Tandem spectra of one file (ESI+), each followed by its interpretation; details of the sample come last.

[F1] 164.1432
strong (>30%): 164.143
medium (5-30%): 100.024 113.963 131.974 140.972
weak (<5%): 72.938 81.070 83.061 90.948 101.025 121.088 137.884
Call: Ion formula probably C11H18N+. This ion alone may not settle the call. RT = 4.7 min

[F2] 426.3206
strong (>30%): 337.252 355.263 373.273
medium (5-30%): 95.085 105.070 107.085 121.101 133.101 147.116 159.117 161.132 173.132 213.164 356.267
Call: Likely Muricholic acid, CC(CCC(=O)O)C1CCC2C3C(O)C(O)C4CC(O)CCC4(C)C3CCC12C (C24H40O5, [M+NH4]+). Class: Steroids and steroid derivatives. (p = 0.73). RT = 4.5 min.
Ranked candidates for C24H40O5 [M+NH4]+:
- Muricholic acid, CC(CCC(=O)O)C1CCC2C3C(O)C(O)C4CC(O)CCC4(C)C3CCC12C (73%)
- CC(CCC(=O)O)C1CCC2C3C(O)CC4CC(O)CCC4(C)C3C(O)CC12C (5%)
- other (22%)
Peaks:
- 373.273 C24H37O3+ loss of 2 H2O + NH3
- 355.263 C24H35O2+ loss of H9NO3
- 337.252 C24H33O+ loss of H11NO4
- 213.164 C16H21+
- 173.132 C13H17+
- 161.132 C12H17+
- 159.117 C12H15+
- 147.116 C11H15+
- 133.101 C10H13+
- 121.101 C9H13+
- 107.085 C8H11+
- 105.070 C8H9+
- 95.085 C7H11+

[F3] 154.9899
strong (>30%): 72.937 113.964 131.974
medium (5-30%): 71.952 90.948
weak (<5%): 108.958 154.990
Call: Likely inorganic or metal-containing ion. (p = 0.80). RT = 4.6 min

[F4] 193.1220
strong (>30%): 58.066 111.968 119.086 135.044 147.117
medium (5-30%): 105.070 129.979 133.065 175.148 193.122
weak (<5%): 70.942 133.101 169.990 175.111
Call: Ion C12H17O2+, likely [M+H]+ of C12H16O2; structure open. (p = 0.89). RT = 4.6 min.
Ranked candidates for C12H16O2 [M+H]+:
- Senkyunolide A, CCCCC1OC(=O)C2=C1CCC=C2 (37%)
- 5-methyl-2-oxatricyclo[6.3.1.04,12]dodec-7-en-3-one, CC1CC=C2CCCC3OC(=O)C1C23 (8%)
- CCC1(C)C2OC(=O)C3C=CCCC321 (3%)
- other (52%)
Peaks:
- 193.122 C12H17O2+ precursor
- 147.117 C11H15+ loss of CH2O2
- 135.044 C8H7O2+ loss of C4H10
- 133.101 C10H13+ loss of C2H4O2
- 133.065 C9H9O+ loss of C3H8O
- 119.086 C9H11+ loss of C3H6O2
- 105.070 C8H9+ loss of C4H8O2

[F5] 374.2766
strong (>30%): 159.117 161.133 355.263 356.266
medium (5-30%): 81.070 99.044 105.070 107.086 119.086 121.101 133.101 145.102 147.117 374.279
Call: Composition C24H37O3+; not identified further. Class: Steroids and steroid derivatives. The selected precursor is its M+1 isotope peak. (p = 0.98). RT = 4.3 min

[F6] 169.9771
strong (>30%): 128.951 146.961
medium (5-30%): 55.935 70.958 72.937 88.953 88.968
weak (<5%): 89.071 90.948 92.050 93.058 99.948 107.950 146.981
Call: Likely inorganic or metal-containing ion. (p = 0.80). RT = 4.9 min

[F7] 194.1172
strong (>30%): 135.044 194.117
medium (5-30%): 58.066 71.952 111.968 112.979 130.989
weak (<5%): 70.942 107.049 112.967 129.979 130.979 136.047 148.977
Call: Ion C11H16NO2+, likely [M]+ of C11H16NO2; structure open. (p = 0.81). RT = 4.4 min.
Ranked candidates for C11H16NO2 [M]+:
- (4-carboxyphenyl)methyl-trimethylazanium, C[N+](C)(C)Cc1ccc(C(=O)O)cc1 (48%)
- (3-carboxyphenyl)methyl-trimethylazanium, C[N+](C)(C)Cc1cccc(C(=O)O)c1 (3%)
- other (49%)
Peaks:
- 194.117 C11H16NO2+ precursor
- 135.044 C8H7O2+ loss of C3H9N
- 58.066 C3H8N+

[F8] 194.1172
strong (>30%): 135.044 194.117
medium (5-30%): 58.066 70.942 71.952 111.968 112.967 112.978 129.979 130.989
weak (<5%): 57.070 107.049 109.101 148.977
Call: Ion C11H16NO2+, likely [M]+ of C11H16NO2; structure open. RT = 4.8 min

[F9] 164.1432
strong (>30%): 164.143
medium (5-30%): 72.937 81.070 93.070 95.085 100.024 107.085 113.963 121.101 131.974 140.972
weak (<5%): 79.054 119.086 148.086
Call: Composition C11H18N+; not identified further. This ion alone may not settle the call. RT = 5.1 min

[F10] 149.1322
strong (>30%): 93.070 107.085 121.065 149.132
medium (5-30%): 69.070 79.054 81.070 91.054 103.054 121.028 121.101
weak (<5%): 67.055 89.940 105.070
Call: Ion C11H17+, likely [M+H-H2O]+ of C11H18O; structure open. This scan alone may not settle the call. (p = 0.90). RT = 4.4 min.
Ranked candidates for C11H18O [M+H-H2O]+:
- Nopol, CC1(C)C2CC=C(CCO)C1C2 (15%)
- 1-[(1E,3E)-penta-1,3-dienyl]cyclohexan-1-ol, CC=CC=CC1(O)CCCCC1 (5%)
- C=CC(C)=CCCC(C)(O)C=C (in silico) (5%)
- tricyclo[4.3.1.12,5]undecan-1-ol, OC12CCCC(C1)C1CCC2C1 (4%)
- other (71%)
Peaks:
- 149.132 C11H17+ precursor
- 121.101 C9H13+ loss of C2H4
- 107.085 C8H11+ loss of C3H6
- 93.070 C7H9+ loss of C4H8
- 91.054 C7H7+ loss of C4H10
- 81.070 C6H9+ loss of C5H8
- 79.054 C6H7+ loss of C5H10
- 69.070 C5H9+ loss of C6H8

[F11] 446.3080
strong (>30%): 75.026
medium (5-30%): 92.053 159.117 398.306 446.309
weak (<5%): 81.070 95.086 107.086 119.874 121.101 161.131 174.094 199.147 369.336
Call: Ion formula probably C27H44NO2S+. (p = 0.51). RT = 4.9 min.
Ranked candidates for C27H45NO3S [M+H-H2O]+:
- CSCCNC(=O)CCC(C)C1CCC2C3C(=O)CC4CC(O)CCC4(C)C3CCC12C (in silico) (14%)
- other (86%)
Peaks:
- 446.309 C27H44NO2S+ precursor
- 398.306 C26H40NO2+ loss of CH4S
- 199.147 C15H19+
- 174.094 C8H16NOS+
- 161.131 C12H17+
- 159.117 C12H15+
- 95.086 C7H11+
- 92.053 C3H10NS+
- 75.026 C3H7S+

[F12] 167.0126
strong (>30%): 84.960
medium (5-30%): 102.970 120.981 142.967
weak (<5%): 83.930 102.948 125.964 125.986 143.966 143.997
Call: Likely inorganic or metal-containing ion. (p = 0.80). RT = 4.5 min

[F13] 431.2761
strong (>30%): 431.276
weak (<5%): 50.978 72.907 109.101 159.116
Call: Ion C24H40NaO5+, likely [M+Na]+ of C24H40O5; structure open. Class: Steroids and steroid derivatives. This scan alone may not settle the call. (p = 0.80). RT = 4.7 min.
Ranked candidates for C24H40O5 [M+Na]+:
- cholic acid, CC(CCC(=O)O)C1CCC2C3C(O)CC4CC(O)CCC4(C)C3CC(O)C12C (18%)
- CC(C(=O)OCCO)C1CCC2C3C(O)CC4CC(O)CCC4(C)C3CCC12C (4%)
- 3alpha,11beta,12beta-Trihydroxy-5beta-cholan-24-oic Acid, CC(CCC(=O)O)C1CCC2C3CCC4CC(O)CCC4(C)C3C(O)C(O)C12C (3%)
- 6a,12a-Dihydroxylithocholic acid, CC(CCC(=O)O)C1CCC2C3CC(O)C4CC(O)CCC4(C)C3CC(O)C12C (3%)
- 1,3,12-Trihydroxycholan-24-oic acid, CC(CCC(=O)O)C1CCC2C3CCC4CC(O)CC(O)C4(C)C3CC(O)C12C (3%)
- other (69%)
Peaks:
- 431.276 C24H40NaO5+ precursor
- 159.116 C12H15+
- 109.101 C8H13+

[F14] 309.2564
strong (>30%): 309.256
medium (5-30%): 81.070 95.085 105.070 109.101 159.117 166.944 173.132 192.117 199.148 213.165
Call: Ion formula probably C23H33+. Possibly formed in the source. (p = 0.88). RT = 4.5 min.
Peaks:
- 309.256 C23H33+ precursor
- 199.148 C15H19+
- 173.132 C13H17+
- 159.117 C12H15+
- 109.101 C8H13+
- 105.070 C8H9+
- 95.085 C7H11+
- 81.070 C6H9+

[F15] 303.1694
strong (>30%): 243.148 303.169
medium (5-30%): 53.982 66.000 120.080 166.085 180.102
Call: Tentatively CCC1=C(C)C(=O)NC1=Cc1[nH]c(C)c(CCC(=O)O)c1C or a related isomer (C17H22N2O3, [M+H]+). (p = 0.51). RT = 4.6 min.
Ranked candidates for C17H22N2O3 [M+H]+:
- CCC1=C(C)C(=O)NC1=Cc1[nH]c(C)c(CCC(=O)O)c1C (29%)
- CCC1=C(CC)C(=Cc2[nH]cc(CCC(=O)O)c2C)NC1=O (5%)
- CCC1=C(C)C(=O)NC1=Cc1cc(C)c(CCCC(=O)O)[nH]1 (4%)
- other (62%)
Peaks:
- 303.169 C17H23N2O3+ precursor
- 243.148 C15H19N2O+ loss of C2H4O2
- 180.102 C10H14NO2+
- 166.085 C9H12NO2+
- 120.080 C8H10N+

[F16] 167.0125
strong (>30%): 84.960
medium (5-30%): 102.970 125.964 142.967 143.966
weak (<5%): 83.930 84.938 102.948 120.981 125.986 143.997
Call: Likely inorganic or metal-containing ion. (p = 0.80). RT = 4.9 min

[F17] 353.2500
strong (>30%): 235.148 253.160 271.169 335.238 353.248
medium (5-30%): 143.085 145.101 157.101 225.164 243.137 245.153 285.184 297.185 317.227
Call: Small ions: 145.101 C11H13+, 143.085 C11H11+. RT = 4.6 min

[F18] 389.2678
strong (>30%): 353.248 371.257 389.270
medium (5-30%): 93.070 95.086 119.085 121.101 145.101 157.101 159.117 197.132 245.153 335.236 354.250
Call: Likely CC(CCC(=O)O)C1CCC2C3C(O)C(O)C4CC(O)CCC4(C)C3CC(O)C12C or a close isomer (C24H40O6, [M+H-2H2O]+). Class: Steroids and steroid derivatives. (p = 0.82). RT = 4.4 min.
Ranked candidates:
- 3beta,7alpha,12alpha-Trihydroxychol-5-en-24-oic Acid, CC(CCC(=O)O)C1CCC2C3C(O)C=C4CC(O)CCC4(C)C3CC(O)C12C as [M+H-H2O]+ (11%)
- CC(CCC(=O)O)C1CCC2C3C(O)C(O)C4CC(O)CCC4(C)C3CC(O)C12C as [M+H-2H2O]+ (5%)
- CC(CCC(=O)O)C1CCC2C3C(=O)C(O)C4CC(O)CCC4(C)C3CCC12C as [M+H-H2O]+ (4%)
- other (80%)
Peaks:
- 389.270 C24H37O4+ precursor
- 371.257 C24H35O3+ loss of H2O
- 353.248 C24H33O2+ loss of 2 H2O
- 335.236 C24H31O+ loss of 3 H2O
- 245.153 C16H21O2+
- 197.132 C15H17+
- 159.117 C12H15+
- 157.101 C12H13+
- 145.101 C11H13+
- 121.101 C9H13+
- 119.085 C9H11+
- 95.086 C7H11+
- 93.070 C7H9+

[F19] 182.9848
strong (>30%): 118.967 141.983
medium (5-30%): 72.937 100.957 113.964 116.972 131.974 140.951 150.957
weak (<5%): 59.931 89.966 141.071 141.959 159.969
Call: Likely inorganic or metal-containing ion. (p = 0.80). RT = 4.8 min

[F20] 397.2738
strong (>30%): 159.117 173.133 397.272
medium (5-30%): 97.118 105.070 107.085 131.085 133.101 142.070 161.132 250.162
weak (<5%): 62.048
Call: Ion formula probably C26H37O3+. (p = 0.53). RT = 4.8 min.
Peaks:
- 397.272 C26H37O3+ precursor
- 173.133 C13H17+
- 161.132 C12H17+
- 159.117 C12H15+
- 133.101 C10H13+
- 131.085 C10H11+
- 107.085 C8H11+
- 105.070 C8H9+

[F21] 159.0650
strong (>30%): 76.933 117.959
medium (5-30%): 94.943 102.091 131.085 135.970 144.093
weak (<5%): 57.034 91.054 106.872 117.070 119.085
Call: Likely inorganic or metal-containing ion. (p = 0.80). RT = 4.9 min

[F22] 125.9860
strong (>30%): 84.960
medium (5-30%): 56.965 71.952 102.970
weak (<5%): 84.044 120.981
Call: Likely calcium adduct ion: CaC3H4NO2+. (p = 0.65). RT = 4.3 min

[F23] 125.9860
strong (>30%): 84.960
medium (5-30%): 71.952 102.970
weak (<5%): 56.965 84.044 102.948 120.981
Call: Likely calcium adduct ion: CaC3H4NO2+. (p = 0.65). RT = 5.0 min

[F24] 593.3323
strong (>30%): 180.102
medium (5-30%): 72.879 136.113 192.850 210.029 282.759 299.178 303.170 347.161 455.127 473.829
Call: Tentatively Urobilinogen, CCC1=C(C)C(Cc2[nH]c(Cc3[nH]c(CC4NC(=O)C(C)=C4CC)c(C)c3CCC(=O)O)c(CCC(=O)O)c2C)NC1=O (C33H44N4O6, [M+H]+). Class: Tetrapyrroles and derivatives. (p = 0.57). RT = 5.0 min.
Ranked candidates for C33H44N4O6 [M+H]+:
- Urobilinogen, CCC1=C(C)C(Cc2[nH]c(Cc3[nH]c(CC4NC(=O)C(C)=C4CC)c(C)c3CCC(=O)O)c(CCC(=O)O)c2C)NC1=O (57%)
- CCC1=C(C)C(Cc2[nH]c(Cc3[nH]c(CC4NC(=O)C(CC)=C4C)c(C)c3CCC(=O)O)c(CCC(=O)O)c2C)NC1=O (8%)
- other (35%)
Peaks:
- 303.170 C17H23N2O3+
- 180.102 C10H14NO2+
- 136.113 C9H14N+

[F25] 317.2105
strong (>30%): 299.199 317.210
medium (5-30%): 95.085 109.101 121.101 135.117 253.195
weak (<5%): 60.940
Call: Ion C20H29O3+, likely [M+H]+ of C20H28O3; structure open. (p = 0.73). RT = 4.6 min.
Peaks:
- 317.210 C20H29O3+ precursor
- 299.199 C20H27O2+ loss of H2O
- 253.195 C19H25+ loss of CH2O2 + H2O
- 135.117 C10H15+
- 121.101 C9H13+
- 109.101 C8H13+
- 95.085 C7H11+

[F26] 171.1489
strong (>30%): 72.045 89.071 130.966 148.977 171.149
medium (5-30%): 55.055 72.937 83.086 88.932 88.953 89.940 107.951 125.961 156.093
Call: Ion formula probably C9H19N2O+. RT = 4.3 min

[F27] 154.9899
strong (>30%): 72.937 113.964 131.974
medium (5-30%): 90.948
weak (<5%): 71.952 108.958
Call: Likely inorganic or metal-containing ion. (p = 0.80). RT = 5.0 min

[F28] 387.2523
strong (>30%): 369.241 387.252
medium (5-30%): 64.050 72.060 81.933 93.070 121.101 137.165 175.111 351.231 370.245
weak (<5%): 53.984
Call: Ion C24H35O4+, likely [M+H]+ of C24H34O4; structure open. (p = 0.81). RT = 4.8 min.
Ranked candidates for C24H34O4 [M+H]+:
- CC(C=CC(=O)O)C1CCC2C3C(=O)C=C4CC(O)CCC4(C)C3CCC12C (in silico) (14%)
- 12alpha-hydroxy-3-oxochola-4,6-dien-24-oate, CC(CCC(=O)O)C1CCC2C3C=CC4=CC(=O)CCC4(C)C3CC(O)C12C (10%)
- other (76%)
Peaks:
- 387.252 C24H35O4+ precursor
- 369.241 C24H33O3+ loss of H2O
- 351.231 C24H31O2+ loss of 2 H2O
- 175.111 C12H15O+
- 121.101 C9H13+
- 93.070 C7H9+

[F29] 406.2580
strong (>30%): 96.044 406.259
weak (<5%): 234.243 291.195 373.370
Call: Ion formula probably C23H36NO5+. (p = 0.59). RT = 4.7 min.
Peaks:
- 406.259 C23H36NO5+ precursor
- 291.195 C18H27O3+
- 96.044 C5H6NO+

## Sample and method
Sample origin: Rattus norvegicus
Acquired on: Q Exactive
This injection: material: cecum; extract: 50% MeOH; setting: site MI; method: C18 reverse phase, positive mode, Q Exactive
Project: CMI - SEED - Cecum Metabolomics
Tags: rat, cecum, SEED, CMI
Repository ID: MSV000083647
